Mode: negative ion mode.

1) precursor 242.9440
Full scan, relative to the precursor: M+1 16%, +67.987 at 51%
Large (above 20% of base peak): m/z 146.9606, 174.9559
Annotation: Likely inorganic or metal-containing ion. Estimated probability 0.65. Retention time: 8.6 min. Energy setting: 25.

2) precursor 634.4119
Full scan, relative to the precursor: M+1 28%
Large (above 20% of base peak): m/z 171.1025 [C9H15O3-], 255.2330 [C16H31O2-]
Medium (5-20%): m/z 301.9488, 480.3117 [C23H47NO7P-], 634.4124 [precursor]
Small (below 5%): m/z 139.0383, 199.1322, 326.9095, 518.2275
Annotation: C32H61NO9P-; most likely C32H62NO9P as [M-H]-. No structure assigned. Likely class: Glycerophospholipids. Estimated probability 0.98. Retention time: 8.8 min. Energy setting: 25.
Possible structures for C32H62NO9P [M-H]- (probability): CCCCCCCCCCCCCCCC(=O)OCC(COP(=O)(O)OCCN(C)C)OC(=O)CCCCCCCC=O: 0.15 | other: 0.85

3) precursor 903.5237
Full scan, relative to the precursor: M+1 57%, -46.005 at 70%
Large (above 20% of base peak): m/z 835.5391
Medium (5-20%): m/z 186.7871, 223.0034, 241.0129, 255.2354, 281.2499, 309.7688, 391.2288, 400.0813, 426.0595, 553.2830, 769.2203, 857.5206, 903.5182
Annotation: Tentative composition C44H81NaO15P-. This ion alone may not settle the call. Retention time: 9.3 min. Energy setting: 25.

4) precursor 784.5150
Large (above 20% of base peak): m/z 253.2182 [C16H29O2-], 277.2180 [C18H29O2-], 724.5331
Medium (5-20%): m/z 78.9582, 152.9955 [C3H6O5P-], 251.2024 [C16H27O2-], 255.2332 [C16H31O2-], 279.2354, 283.2656 [C18H35O2-], 305.2484, 391.2247, 419.2594 [C28H35O3-], 464.3152 [C23H47NO6P-], 697.4869
Annotation: The ion is C42H75NO10P-. Likely class: Glycerophospholipids. This scan alone may not settle the call. Estimated probability 0.96. The spectrum may be mixed. Retention time: 9.3 min. Energy setting: 25.

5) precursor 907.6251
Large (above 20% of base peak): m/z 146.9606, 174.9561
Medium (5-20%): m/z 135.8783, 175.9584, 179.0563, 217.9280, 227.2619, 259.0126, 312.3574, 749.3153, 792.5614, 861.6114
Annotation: Tentative composition C47H88NO15-. What was isolated is the M+1 isotope of that ion. Retention time: 9.4 min. Energy setting: 25.

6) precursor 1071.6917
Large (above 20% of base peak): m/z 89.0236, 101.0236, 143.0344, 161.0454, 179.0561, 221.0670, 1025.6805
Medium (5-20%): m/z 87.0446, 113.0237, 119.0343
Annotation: The ion is C53H100NO20-. What was isolated is the M+1 isotope of that ion. Retention time: 9.4 min. Energy setting: 25.

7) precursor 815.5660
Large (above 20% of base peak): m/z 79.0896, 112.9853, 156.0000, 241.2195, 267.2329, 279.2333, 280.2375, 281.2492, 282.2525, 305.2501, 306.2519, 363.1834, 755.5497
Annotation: Tentative composition C44H81NO10P-. Retention time: 9.4 min. Energy setting: 25.

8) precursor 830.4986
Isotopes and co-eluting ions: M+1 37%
Large (above 20% of base peak): m/z 255.2330 [C16H31O2-], 283.2448 [C21H31-], 304.2377, 305.2425, 327.2342 [C22H31O2-], 762.5128
Medium (5-20%): m/z 109.0898, 165.9310, 256.2379, 265.7343, 303.2339 [C20H31O2-], 452.2809 [C28H38NO4-], 770.5613, 810.4411
Annotation: Tentatively the lipid PE 38:6 (C43H74NO8P, [M-H+HCOONa]-). This ion alone may not settle the call. Estimated probability 0.55. Retention time: 9.5 min. Energy setting: 25.

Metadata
Source: Homo sapiens
Mass spectrometer: ABI Sciex 6600 TripleTOF
Material: Cultured cells
Genotype: wild type
Strain: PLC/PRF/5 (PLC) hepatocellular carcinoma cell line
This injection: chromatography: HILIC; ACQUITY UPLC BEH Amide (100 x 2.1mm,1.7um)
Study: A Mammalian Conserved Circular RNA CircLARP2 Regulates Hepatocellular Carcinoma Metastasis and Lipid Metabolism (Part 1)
